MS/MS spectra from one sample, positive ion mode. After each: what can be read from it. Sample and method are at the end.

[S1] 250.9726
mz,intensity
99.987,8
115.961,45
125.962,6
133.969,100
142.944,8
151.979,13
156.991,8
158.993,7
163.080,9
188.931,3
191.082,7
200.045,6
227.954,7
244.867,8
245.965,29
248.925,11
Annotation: Likely inorganic or metal-containing ion. Confidence 0.80. RT 11.2 min.

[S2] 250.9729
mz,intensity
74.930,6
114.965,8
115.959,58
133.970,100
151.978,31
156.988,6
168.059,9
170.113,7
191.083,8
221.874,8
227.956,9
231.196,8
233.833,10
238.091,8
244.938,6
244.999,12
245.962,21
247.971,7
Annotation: Likely inorganic or metal-containing ion. Confidence 0.80. RT 11.4 min.

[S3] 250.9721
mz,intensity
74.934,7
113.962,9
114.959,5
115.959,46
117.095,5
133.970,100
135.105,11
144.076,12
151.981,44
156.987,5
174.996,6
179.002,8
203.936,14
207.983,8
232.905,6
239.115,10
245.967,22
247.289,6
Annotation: Likely inorganic or metal-containing ion. Confidence 0.80. RT 11.3 min.

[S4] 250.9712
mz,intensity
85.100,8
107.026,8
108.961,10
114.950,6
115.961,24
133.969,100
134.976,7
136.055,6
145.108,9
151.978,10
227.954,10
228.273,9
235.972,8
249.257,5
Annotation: Likely inorganic or metal-containing ion. Confidence 0.80. RT 11.4 min.

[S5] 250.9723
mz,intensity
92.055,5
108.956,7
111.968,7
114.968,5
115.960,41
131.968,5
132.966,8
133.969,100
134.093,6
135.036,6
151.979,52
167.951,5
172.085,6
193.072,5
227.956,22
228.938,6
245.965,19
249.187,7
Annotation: Likely inorganic or metal-containing ion. Confidence 0.80. RT 11.2 min.

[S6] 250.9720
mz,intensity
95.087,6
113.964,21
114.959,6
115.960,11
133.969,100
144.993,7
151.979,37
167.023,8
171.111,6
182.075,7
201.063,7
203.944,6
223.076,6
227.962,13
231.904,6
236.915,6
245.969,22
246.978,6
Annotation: Likely inorganic or metal-containing ion. Confidence 0.80. RT 11.3 min.

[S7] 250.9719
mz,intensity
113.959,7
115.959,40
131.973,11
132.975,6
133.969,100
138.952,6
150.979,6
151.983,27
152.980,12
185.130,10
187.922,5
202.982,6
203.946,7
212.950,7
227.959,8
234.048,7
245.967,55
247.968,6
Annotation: Likely inorganic or metal-containing ion. Confidence 0.80. RT 11.2 min.

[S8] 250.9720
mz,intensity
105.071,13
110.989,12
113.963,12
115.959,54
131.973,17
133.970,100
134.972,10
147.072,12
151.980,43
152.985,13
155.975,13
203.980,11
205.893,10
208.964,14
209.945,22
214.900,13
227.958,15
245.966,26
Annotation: Likely inorganic or metal-containing ion. Confidence 0.80. RT 11.4 min.

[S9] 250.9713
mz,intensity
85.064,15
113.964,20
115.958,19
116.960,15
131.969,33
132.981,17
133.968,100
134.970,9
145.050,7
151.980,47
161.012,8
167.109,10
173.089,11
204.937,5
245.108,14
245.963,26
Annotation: Likely inorganic or metal-containing ion. Confidence 0.80. RT 11.4 min.

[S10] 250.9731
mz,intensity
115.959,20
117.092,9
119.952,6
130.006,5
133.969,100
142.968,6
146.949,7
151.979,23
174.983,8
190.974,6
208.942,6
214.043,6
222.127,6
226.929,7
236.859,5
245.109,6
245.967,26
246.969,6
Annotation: Likely inorganic or metal-containing ion. Confidence 0.65. RT 11.2 min.

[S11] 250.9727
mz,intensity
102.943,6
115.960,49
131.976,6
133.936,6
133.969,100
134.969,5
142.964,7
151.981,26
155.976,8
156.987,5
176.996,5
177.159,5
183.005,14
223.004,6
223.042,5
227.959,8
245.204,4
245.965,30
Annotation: Likely inorganic or metal-containing ion. Confidence 0.80. RT 11.3 min.

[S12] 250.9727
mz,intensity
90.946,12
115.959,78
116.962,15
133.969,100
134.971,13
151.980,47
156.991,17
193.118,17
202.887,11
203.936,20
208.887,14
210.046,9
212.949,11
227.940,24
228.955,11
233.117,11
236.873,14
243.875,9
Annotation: Likely inorganic or metal-containing ion. Confidence 0.65. RT 11.3 min.

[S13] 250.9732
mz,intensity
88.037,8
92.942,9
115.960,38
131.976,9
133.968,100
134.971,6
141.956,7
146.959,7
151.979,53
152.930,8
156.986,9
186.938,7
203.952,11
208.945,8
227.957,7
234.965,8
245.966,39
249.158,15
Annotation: Likely inorganic or metal-containing ion. Confidence 0.80. RT 11.2 min.

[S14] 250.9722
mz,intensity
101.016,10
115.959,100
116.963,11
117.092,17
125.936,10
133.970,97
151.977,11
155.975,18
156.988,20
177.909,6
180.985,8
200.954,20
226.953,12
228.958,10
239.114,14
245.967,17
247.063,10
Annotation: Likely inorganic or metal-containing ion. Confidence 0.65. RT 11.3 min.

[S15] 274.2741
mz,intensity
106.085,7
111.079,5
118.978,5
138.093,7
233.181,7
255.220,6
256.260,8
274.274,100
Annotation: Ion formula probably C16H36NO2+. RT 11.6 min.

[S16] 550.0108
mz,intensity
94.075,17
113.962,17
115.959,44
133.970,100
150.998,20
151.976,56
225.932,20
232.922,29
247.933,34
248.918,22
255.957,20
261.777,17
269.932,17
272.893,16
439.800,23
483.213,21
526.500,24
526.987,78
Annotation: Likely inorganic or metal-containing ion. Confidence 0.65. RT 11.2 min.

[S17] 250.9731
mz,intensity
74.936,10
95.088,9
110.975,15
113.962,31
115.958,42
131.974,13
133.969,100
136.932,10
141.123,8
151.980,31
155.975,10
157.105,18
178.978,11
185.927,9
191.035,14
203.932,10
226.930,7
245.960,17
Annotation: Likely inorganic or metal-containing ion. Confidence 0.65. RT 11.1 min.

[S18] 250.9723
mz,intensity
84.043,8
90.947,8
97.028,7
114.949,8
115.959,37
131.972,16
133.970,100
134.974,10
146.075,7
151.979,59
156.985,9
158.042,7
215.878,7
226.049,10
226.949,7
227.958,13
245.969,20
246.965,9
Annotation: Likely inorganic or metal-containing ion. Confidence 0.80. RT 11.3 min.

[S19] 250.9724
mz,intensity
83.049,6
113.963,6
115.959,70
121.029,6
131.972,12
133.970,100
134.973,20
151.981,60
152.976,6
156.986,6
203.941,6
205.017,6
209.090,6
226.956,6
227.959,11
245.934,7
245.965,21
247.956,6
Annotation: Likely inorganic or metal-containing ion. Confidence 0.80. RT 11.3 min.

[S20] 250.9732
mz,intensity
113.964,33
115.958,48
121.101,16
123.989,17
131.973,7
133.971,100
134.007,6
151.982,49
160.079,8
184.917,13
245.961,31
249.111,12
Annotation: Likely inorganic or metal-containing ion. Confidence 0.80. RT 11.4 min.

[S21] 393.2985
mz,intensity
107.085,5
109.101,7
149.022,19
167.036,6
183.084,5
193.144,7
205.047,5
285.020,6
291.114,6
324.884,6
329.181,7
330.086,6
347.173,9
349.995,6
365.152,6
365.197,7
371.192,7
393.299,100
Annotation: Small ions: 149.022 C8H5O3+, 107.085 C8H11+. No confident formula. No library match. RT 11.4 min.

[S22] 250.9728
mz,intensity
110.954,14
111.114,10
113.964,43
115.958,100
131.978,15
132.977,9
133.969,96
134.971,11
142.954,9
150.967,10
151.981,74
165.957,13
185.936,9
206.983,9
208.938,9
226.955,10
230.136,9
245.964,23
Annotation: Likely inorganic or metal-containing ion. Confidence 0.80. RT 11.2 min.

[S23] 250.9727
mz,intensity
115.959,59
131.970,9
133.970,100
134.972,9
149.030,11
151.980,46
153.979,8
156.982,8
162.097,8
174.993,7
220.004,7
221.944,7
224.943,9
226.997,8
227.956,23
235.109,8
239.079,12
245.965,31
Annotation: Likely inorganic or metal-containing ion. Confidence 0.80. RT 11.3 min.

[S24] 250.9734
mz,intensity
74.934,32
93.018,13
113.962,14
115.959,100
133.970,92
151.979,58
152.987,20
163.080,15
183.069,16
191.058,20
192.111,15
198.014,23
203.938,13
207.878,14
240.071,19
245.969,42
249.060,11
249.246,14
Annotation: Likely inorganic or metal-containing ion. A better scan would help confirm this. Confidence 0.78. RT 11.2 min.

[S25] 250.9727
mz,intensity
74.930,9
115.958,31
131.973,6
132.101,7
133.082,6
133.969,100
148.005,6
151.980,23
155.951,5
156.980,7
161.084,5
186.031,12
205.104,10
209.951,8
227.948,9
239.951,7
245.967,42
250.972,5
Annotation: Likely inorganic or metal-containing ion. Confidence 0.80. RT 11.4 min.

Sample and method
Organism: Homo sapiens
Instrument: maXis
Extract: 90% ethanol-water
Material: feces (swab extract)
Data set: AMG Veg 500 09222016
